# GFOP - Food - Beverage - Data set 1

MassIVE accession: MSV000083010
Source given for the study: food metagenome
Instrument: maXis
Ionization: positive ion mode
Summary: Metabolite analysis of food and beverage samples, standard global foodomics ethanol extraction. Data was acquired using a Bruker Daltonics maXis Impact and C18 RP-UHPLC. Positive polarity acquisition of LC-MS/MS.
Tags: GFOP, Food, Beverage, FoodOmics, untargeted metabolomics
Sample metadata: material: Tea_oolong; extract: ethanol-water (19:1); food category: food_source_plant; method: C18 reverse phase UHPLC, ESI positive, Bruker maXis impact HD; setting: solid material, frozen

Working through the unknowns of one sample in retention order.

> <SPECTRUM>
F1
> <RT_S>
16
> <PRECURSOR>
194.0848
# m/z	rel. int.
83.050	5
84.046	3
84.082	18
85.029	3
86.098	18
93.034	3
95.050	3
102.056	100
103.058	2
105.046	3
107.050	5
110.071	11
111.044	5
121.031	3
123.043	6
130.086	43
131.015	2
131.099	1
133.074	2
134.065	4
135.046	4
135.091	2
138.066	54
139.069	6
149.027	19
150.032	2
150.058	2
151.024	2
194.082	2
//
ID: Ion formula probably C7H16NO3S+. The call may need more than this one scan.
Peak assignments: 149.027 C5H9O3S+; 130.086 C6H12NO2+; 111.044 C6H7O2+; 107.050 C7H7O+; 102.056 C4H8NO2+; 86.098 C5H12N+; 84.082 C5H10N+; 83.050 C5H7O+
Ranked candidates for C7H15NO3S [M+H]+: CCNC(CCS(C)=O)C(=O)O (in silico) (14%); not listed (86%)

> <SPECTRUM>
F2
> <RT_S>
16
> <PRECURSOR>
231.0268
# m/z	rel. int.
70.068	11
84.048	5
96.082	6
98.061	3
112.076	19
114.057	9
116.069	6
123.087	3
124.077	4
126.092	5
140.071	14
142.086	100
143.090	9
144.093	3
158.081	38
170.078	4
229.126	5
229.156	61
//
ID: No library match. No formula scored well.

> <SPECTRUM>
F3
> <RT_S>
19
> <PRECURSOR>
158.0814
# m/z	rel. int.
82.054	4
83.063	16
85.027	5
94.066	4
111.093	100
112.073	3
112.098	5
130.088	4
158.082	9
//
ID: Ion formula probably C7H12NO3+. Possibly formed in the source. Some main peaks are unassigned, so the spectrum may be mixed.

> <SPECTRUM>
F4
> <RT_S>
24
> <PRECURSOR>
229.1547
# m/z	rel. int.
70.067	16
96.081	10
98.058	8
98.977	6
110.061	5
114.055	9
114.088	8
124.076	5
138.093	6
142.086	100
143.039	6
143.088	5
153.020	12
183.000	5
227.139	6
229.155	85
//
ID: Ion formula probably C11H21N2O3+. The call may need more than this one scan.
Peak assignments: 229.155 C11H21N2O3+ precursor; 142.086 C7H12NO2+; 138.093 C8H12NO+; 124.076 C7H10NO+; 114.055 C5H8NO2+; 110.061 C6H8NO+; 96.081 C6H10N+

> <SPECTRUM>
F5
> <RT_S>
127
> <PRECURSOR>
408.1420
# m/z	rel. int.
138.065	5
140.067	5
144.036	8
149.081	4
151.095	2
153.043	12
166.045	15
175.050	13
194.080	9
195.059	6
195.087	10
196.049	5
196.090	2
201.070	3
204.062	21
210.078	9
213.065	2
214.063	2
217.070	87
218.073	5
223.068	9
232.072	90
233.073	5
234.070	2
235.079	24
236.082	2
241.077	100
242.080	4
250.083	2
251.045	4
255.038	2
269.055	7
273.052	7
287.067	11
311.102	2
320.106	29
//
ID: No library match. Tentative formulas, best first: C19H26N3O3S2+ (score 0.33, explains 94%).

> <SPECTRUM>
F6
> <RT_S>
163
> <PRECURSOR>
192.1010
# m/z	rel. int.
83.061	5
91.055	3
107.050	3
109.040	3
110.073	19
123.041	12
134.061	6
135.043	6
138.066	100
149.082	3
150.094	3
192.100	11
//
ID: Ion formula probably C11H14NO2+. This scan alone may not settle the call.

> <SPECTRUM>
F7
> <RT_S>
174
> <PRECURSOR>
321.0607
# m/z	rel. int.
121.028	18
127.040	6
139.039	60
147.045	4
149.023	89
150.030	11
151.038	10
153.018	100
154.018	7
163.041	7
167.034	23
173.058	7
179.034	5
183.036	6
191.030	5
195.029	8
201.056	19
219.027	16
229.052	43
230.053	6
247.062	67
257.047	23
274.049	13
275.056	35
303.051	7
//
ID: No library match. No formula scored well. Neutral losses: CH2O2 to 275.056, C2H2O3 to 247.062. Low-mass fragments fit 150.030 C6H4N3O2+, 139.039 C7H7O3+.

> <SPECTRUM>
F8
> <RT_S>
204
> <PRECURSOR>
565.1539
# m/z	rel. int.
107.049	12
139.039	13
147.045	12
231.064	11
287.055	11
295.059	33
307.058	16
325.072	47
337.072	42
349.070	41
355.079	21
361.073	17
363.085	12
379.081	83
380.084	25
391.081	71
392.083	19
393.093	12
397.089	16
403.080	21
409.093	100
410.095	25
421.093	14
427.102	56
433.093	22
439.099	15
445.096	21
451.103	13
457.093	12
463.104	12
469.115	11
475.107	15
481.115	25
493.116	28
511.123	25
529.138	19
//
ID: The ion is C26H29O14+. This scan alone may not settle the call.

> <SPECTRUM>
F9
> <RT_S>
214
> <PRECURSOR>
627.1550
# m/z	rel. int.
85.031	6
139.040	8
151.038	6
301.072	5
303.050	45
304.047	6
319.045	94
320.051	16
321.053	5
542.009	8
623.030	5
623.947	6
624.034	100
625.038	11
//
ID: The ion is C27H31O17+. Likely class: Flavonoids.
Peak assignments: 319.045 C15H11O8+; 303.050 C15H11O7+; 301.072 C16H13O6+; 139.040 C7H7O3+

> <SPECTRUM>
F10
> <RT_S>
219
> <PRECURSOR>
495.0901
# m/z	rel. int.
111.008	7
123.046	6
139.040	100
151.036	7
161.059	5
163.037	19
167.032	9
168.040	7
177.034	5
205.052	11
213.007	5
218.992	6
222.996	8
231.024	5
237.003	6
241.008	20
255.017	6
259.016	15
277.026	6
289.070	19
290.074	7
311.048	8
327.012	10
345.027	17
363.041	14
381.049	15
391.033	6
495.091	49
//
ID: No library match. No formula scored well. Low-mass fragments fit 168.040 C6H6N3O3+, 139.040 C7H7O3+, 111.008 C5H3O3+.

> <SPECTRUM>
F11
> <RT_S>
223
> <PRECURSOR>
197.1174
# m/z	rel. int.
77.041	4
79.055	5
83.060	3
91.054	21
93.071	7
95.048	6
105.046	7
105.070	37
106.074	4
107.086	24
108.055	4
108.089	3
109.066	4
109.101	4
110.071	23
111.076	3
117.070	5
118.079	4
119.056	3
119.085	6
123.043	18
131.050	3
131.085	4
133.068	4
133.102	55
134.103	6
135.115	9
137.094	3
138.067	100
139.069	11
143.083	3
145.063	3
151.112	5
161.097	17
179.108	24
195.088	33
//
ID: Likely Loliolide, CC1(C)CC(O)CC2(C)OC(=O)C=C12 (C11H16O3, [M+H]+).

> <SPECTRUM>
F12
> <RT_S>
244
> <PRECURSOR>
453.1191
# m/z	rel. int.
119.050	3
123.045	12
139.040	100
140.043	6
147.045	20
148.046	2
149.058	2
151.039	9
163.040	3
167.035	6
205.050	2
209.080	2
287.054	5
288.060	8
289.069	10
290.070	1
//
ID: Tentatively Epigallocatechin 3-O-p-coumarate, O=C(C=Cc1ccc(O)cc1)OC1Cc2c(O)cc(O)cc2OC1c1cc(O)c(O)c(O)c1 or a related isomer (C24H20O9, [M+H]+). Likely class: Flavonoids.
Peak assignments: 167.035 C8H7O4+; 151.039 C8H7O3+; 147.045 C9H7O2+; 139.040 C7H7O3+; 123.045 C7H7O2+
Ranked candidates for C24H20O9 [M+H]+: Epigallocatechin 3-O-p-coumarate, O=C(C=Cc1ccc(O)cc1)OC1Cc2c(O)cc(O)cc2OC1c1cc(O)c(O)c(O)c1 (38%); not listed (62%)

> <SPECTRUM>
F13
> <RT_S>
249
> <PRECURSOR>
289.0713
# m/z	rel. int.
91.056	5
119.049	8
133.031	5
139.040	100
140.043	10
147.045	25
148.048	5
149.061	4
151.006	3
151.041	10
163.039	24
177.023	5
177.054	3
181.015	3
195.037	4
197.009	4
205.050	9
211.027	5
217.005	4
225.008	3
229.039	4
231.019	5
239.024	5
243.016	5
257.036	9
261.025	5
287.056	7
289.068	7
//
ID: Likely Eriodictyol, O=C1CC(c2ccc(O)c(O)c2)Oc2cc(O)cc(O)c21 or a close isomer (C15H12O6, [M+H]+). Likely class: Linear 1,3-diarylpropanoids. This scan alone may not settle the call.
Peak assignments: 289.068 C15H13O6+ precursor; 205.050 C11H9O4+; 163.039 C9H7O3+; 147.045 C9H7O2+; 139.040 C7H7O3+; 119.049 C8H7O+
Ranked candidates for C15H12O6 [M+H]+: Eriodictyol, O=C1CC(c2ccc(O)c(O)c2)Oc2cc(O)cc(O)c21 (42%); 2',3,4,4',6'-pentahydroxychalcone, O=C(C=Cc1ccc(O)c(O)c1)c1c(O)cc(O)cc1O (20%); not listed (38%)

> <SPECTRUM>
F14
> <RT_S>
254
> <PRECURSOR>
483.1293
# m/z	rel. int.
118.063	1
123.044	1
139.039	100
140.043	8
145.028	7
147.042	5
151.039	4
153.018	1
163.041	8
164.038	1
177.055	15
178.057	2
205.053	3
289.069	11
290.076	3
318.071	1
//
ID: Ion formula probably C25H23O10+. This ion alone may not settle the call.
Peak assignments: 177.055 C10H9O3+; 151.039 C8H7O3+; 145.028 C9H5O2+; 139.039 C7H7O3+

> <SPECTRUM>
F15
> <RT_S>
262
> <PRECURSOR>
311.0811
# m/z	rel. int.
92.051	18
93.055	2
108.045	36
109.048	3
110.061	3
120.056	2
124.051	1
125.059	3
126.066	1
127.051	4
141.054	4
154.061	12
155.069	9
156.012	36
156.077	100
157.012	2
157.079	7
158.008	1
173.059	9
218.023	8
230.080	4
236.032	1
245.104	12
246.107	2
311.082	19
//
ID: Likely Sulfadimethoxine, COc1cc(NS(=O)(=O)c2ccc(N)cc2)nc(OC)n1 (C12H14N4O4S, [M+H]+).
Peak assignments: 311.082 C12H15N4O4S+ precursor; 245.104 C12H13N4O2+; 218.023 C6H8N3O4S+ from *S(=O)(=O)Nc1cc(OC)nc(OC)n1; 156.077 C6H10N3O2+ from *Nc1cc(OC)nc(OC)n1; 156.012 C6H6NO2S+ from *S(=O)(=O)c1ccc(N)cc1; 154.061 C6H8N3O2+ from *Nc1cc(OC)nc(OC)n1; 108.045 C6H6NO+; 92.051 C6H6N+ from *c1ccc(N)cc1
Ranked candidates for C12H14N4O4S [M+H]+: Sulfadimethoxine, COc1cc(NS(=O)(=O)c2ccc(N)cc2)nc(OC)n1 (79%); sulphamoprine, COc1cc(OC)nc(NS(=O)(=O)c2ccc(N)cc2)n1 (9%); Sulfadoxine, COc1ncnc(NS(=O)(=O)c2ccc(N)cc2)c1OC (5%); not listed (7%)

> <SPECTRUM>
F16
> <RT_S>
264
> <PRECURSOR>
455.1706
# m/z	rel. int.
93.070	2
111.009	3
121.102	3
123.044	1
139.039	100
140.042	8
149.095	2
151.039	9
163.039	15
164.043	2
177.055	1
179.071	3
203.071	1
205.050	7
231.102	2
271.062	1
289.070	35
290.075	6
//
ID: Ion formula probably C25H27O8+.
Peak assignments: 289.070 C15H13O6+; 205.050 C11H9O4+; 163.039 C9H7O3+; 151.039 C8H7O3+; 139.039 C7H7O3+
